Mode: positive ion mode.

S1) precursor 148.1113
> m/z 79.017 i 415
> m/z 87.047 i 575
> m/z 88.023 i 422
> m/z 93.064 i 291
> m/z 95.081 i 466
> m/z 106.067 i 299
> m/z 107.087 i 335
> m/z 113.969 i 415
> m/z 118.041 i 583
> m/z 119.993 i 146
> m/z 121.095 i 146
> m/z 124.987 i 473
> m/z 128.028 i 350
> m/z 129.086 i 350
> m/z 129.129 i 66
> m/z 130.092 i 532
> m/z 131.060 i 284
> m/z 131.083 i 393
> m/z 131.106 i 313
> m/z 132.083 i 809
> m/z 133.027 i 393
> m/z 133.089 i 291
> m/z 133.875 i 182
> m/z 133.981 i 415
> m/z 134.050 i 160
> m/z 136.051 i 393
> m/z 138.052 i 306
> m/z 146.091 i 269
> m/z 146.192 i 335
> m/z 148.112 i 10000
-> Unassigned. It comes off at 145 s.

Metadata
Listed for the study as a whole: Homo sapiens, environmental samples
Mass spectrometer: maXis
Preparation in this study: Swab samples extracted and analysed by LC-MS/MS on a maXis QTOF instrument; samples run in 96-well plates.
Material: house floor surface
Dataset: Amazon skin and environmental samples
Tags: Amazon, skin, environment
Accession: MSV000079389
